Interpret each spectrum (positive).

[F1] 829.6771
(184.0739,15) = C5H15NO4P+
(742.5734,100) = C42H81NO7P+ (C5H13N lost)
(829.6661,12)
Annotation: Best ion formula, uncertain: C47H94N2O7P+. tR 399 s.

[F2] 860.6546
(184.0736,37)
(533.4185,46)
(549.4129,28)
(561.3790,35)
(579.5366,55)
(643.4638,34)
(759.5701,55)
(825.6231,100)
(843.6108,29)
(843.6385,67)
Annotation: Losses from the precursor: H2O + NH3 to 825.6231. tR 392 s.

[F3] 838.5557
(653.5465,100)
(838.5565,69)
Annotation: Best ion formula, uncertain: C46H81NO10P+. tR 371 s.

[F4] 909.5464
(283.0169,6)
(519.4937,2) = C38H63+
(606.4853,5)
(616.1730,3)
(627.5503,4)
(628.5424,3)
(649.5176,5)
(870.3865,3)
(906.6205,3)
(909.5431,100) = C47H83NaO13P+ precursor
Annotation: Probably PI 38:4, C47H83O13P, as [M+Na]+. tR 348 s.

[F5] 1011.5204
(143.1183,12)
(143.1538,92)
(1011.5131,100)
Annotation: Small ions: 143.1538 C8H19N2+, 143.1183 C7H15N2O+. tR 351 s.

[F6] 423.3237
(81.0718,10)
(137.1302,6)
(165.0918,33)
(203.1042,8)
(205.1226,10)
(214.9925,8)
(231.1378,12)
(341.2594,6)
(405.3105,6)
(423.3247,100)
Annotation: Small ions: 165.0918 C10H13O2+. tR 329 s.

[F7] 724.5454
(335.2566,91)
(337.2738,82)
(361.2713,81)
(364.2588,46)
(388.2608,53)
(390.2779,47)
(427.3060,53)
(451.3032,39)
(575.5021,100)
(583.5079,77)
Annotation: Ranked ion formulas (unconfirmed): C45H74NO6+ (score 0.08, explains 95%). tR 386 s.

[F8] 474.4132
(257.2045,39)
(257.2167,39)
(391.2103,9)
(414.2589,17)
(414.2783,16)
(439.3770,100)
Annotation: Ion C27H56NO5+, likely [M+NH4]+ of C27H52O5; structure open. tR 319 s.

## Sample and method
Species: Homo sapiens
Method: QTOF positive mode
Material: subcutaneous adipose tissue
Treatment: before acute exercise
Project: Metabolomics Workbench ST000777 - GNPS - Metabolic Adaptations to Chronic and Acute Exercise in Overweight Adults (ATX-Study) preliminary data
Accession: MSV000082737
